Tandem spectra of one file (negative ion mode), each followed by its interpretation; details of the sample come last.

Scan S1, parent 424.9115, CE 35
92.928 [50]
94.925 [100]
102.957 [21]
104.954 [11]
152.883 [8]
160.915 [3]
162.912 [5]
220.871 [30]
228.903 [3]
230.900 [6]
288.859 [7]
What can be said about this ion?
Likely inorganic or metal-containing ion. Retention time: 0.6 min.

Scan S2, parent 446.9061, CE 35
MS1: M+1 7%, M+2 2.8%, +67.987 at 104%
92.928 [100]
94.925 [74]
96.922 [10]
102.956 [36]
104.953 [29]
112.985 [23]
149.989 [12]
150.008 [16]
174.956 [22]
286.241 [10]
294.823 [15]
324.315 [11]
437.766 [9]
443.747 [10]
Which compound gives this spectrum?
Likely inorganic or metal-containing ion. Retention time: 0.6 min.

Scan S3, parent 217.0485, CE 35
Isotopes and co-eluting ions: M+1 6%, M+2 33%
59.013 [12] (C2H3O2- (C4H11ClO4 lost))
66.046 [5]
71.013 [6] (C3H3O2- (C3H11ClO4 lost))
78.959 [55] (CClO2- (C5H14O4 lost))
89.024 [7] (C3H5O3- (C3H9ClO3 lost))
96.960 [12]
96.969 [39] (CH2ClO3- (C5H12O3 lost))
123.874 [5]
127.870 [100]
128.878 [15]
137.019 [5]
146.108 [4]
181.071 [37] (C6H13O6- (HCl lost))
194.037 [5]
Identity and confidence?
Ion formula probably C6H14ClO6-. Retention time: 0.7 min.

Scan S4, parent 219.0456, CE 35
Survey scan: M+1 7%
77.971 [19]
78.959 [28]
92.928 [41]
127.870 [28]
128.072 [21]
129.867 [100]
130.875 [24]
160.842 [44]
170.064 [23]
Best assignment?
Likely inorganic or metal-containing ion. Retention time: 0.8 min.

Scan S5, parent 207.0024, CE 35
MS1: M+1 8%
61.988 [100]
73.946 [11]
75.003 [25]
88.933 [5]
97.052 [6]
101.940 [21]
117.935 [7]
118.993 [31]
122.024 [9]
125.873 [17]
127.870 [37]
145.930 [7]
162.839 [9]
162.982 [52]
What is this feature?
No formula scored well. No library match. Retention time: 1.4 min.

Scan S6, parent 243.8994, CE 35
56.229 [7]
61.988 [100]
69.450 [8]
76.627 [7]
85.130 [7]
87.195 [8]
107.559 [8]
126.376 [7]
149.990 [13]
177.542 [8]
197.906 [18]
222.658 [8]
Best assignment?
Likely inorganic or metal-containing ion. A better scan would help confirm this. Retention time: 1.4 min.

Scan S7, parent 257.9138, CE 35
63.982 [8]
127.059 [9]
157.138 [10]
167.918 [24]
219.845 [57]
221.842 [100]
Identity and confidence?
Likely inorganic or metal-containing ion. The spectrum may be mixed. Retention time: 3.1 min.

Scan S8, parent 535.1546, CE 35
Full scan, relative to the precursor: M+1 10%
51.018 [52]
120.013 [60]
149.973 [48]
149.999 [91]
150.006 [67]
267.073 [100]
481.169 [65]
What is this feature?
Ion formula C20H23N8O10-; adduct and structure open. A better scan would help confirm this. Some main peaks are unassigned, so the spectrum may be mixed. Retention time: 4.0 min.

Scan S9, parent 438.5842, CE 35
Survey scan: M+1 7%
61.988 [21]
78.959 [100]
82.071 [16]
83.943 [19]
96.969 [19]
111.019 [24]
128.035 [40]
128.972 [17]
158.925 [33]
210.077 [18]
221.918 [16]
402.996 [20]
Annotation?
Likely inorganic or metal-containing ion. Retention time: 5.1 min.

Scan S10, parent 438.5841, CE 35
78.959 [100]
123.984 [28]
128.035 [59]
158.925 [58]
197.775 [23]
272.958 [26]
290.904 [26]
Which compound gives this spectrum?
Likely inorganic or metal-containing ion. Retention time: 5.7 min.

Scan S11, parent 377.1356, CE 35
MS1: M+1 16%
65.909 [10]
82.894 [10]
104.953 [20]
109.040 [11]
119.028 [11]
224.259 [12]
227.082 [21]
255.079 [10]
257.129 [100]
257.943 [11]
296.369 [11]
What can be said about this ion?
Ranked ion formulas (unconfirmed): C18H21N2O7- (score 0.80, explains 40%). The first would be C18H22N2O7 as [M-H]-. If C18H21N2O7-: assigned ions: 257.129 C15H17N2O2-, 227.082 C13H11N2O2-, 109.040 C5H5N2O-. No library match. Retention time: 7.3 min.

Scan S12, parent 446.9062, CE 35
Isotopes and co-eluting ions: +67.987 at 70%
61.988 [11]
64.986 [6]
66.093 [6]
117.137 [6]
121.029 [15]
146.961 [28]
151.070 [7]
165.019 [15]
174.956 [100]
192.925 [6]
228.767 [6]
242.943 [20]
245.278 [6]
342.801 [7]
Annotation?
No formula scored well. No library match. Retention time: 8.0 min.

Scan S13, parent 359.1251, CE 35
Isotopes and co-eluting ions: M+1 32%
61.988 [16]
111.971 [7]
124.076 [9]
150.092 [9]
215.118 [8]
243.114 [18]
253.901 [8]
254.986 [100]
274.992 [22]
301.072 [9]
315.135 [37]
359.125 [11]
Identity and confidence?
Mass differences fit CO2 to 315.135. No formula scored well. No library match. Retention time: 8.4 min.

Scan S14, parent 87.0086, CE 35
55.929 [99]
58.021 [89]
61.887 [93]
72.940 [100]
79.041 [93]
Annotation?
Likely inorganic or metal-containing ion. Retention time: 8.5 min.

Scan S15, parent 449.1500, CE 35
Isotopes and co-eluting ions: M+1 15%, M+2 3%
61.988 [7]
62.964 [10]
78.959 [24] (O3P-)
80.974 [17] (H2O3P-)
119.947 [3]
149.000 [5] (C4H6O4P-)
242.982 [5] (C5H9O7P2-)
264.989 [3]
284.996 [4]
305.002 [5]
325.007 [3]
355.168 [15] (C18H28O5P- (CH3O3P lost))
385.178 [22]
449.150 [100] (C19H31O8P2- precursor)
Annotation?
Ion formula probably C19H31O8P2-. Retention time: 9.5 min.

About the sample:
Organism: Vibrio cholerae
MS platform: Thermo Fusion Orbitrap
Strain: N16961 background
Method: rp neg
Material: bacterial cells
Sample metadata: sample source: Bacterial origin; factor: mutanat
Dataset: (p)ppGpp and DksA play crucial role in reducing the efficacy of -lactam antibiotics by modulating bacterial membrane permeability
